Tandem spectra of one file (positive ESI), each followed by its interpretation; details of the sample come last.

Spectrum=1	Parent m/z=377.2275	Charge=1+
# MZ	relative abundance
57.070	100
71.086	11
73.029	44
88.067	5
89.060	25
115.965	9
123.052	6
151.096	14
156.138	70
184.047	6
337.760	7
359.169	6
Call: Ion formula C29H29+; adduct and structure open. Possibly formed in the source. Much of the strong signal is not assigned to this ion. It comes off at 371 s.

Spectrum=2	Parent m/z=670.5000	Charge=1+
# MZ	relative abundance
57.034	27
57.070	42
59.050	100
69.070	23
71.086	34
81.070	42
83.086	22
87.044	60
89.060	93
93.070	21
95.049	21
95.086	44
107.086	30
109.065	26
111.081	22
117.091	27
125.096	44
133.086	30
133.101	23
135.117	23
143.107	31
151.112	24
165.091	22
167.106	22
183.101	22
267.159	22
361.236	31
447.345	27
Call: Fragments with one fitting formula: 151.112 C10H15O+, 135.117 C10H15+, 133.101 C10H13+, 107.086 C8H11+, 95.086 C7H11+, 93.070 C7H9+, 89.060 C4H9O2+, 87.044 C4H7O2+, 83.086 C6H11+, 81.070 C6H9+, 71.086 C5H11+, 69.070 C5H9+, 59.050 C3H7O+, 57.070 C4H9+, 57.034 C3H5O+. It comes off at 337 s.

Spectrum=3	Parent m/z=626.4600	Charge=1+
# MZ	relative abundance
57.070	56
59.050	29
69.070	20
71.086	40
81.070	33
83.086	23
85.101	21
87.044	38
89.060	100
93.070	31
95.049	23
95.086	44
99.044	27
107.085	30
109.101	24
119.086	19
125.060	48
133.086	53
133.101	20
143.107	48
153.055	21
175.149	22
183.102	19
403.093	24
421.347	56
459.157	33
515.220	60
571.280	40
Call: Fragments with one fitting formula: 153.055 C8H9O3+, 133.101 C10H13+, 119.086 C9H11+, 109.101 C8H13+, 107.085 C8H11+, 95.086 C7H11+, 93.070 C7H9+, 89.060 C4H9O2+, 87.044 C4H7O2+, 85.101 C6H13+, 83.086 C6H11+, 81.070 C6H9+, 71.086 C5H11+, 69.070 C5H9+, 59.050 C3H7O+, 57.070 C4H9+. It comes off at 336 s.

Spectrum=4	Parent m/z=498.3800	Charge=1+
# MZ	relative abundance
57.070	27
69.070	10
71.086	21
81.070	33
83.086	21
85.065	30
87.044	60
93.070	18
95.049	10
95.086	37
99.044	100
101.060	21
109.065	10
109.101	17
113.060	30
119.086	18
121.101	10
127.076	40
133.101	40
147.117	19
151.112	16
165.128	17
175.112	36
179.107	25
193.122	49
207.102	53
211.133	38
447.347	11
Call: Tentative composition C28H52NO6+. Confidence 0.59. It comes off at 345 s.
Peak formulas, by exact mass: 57.070: C4H9+; 69.070: C5H9+; 71.086: C5H11+; 81.070: C6H9+; 83.086: C6H11+; 85.065: C5H9O+; 87.044: C4H7O2+; 93.070: C7H9+; 95.049: C6H7O+; 95.086: C7H11+; 99.044: C5H7O2+; 101.060: C5H9O2+; 109.065: C7H9O+; 109.101: C8H13+; 113.060: C6H9O2+; 119.086: C9H11+; 127.076: C7H11O2+; 133.101: C10H13+; 147.117: C11H15+; 151.112: C10H15O+; 165.128: C11H17O+; 175.112: C12H15O+; 179.107: C11H15O2+; 193.122: C12H17O2+; 207.102: C12H15O3+; 211.133: C12H19O3+

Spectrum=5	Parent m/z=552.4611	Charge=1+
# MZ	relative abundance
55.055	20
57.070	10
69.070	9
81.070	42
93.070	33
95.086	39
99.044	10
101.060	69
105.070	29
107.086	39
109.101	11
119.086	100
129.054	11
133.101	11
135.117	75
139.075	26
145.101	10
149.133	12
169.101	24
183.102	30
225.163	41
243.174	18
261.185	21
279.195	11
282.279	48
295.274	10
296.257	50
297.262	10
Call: Tentative formulas, best first: C33H62NO5+ 0.76. If right, neutral C33H58O5, [M+NH4]+. Under C33H62NO5+: fragments: 296.257 C18H34NO2+, 282.279 C18H36NO+, 279.195 C17H27O3+, 261.185 C17H25O2+, 243.174 C17H23O+, 225.163 C17H21+, 183.102 C10H15O3+, 169.101 C13H13+, 149.133 C11H17+, 145.101 C11H13+, 139.075 C8H11O2+, 135.117 C10H15+, 133.101 C10H13+, 129.054 C6H9O3+, 119.086 C9H11+, 109.101 C8H13+, 107.086 C8H11+, 105.070 C8H9+, 101.060 C5H9O2+, 99.044 C5H7O2+, 95.086 C7H11+, 93.070 C7H9+, 81.070 C6H9+, 69.070 C5H9+, 57.070 C4H9+, 55.055 C4H7+. It comes off at 358 s.

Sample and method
Sample origin: Homo sapiens
Acquired on: Q Exactive
Study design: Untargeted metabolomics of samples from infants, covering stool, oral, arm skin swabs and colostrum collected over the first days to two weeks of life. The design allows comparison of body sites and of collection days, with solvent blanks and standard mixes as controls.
Time: day 8
Extract: ethanol-water (9:1)
Method: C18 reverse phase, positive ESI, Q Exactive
Material: arm skin swab
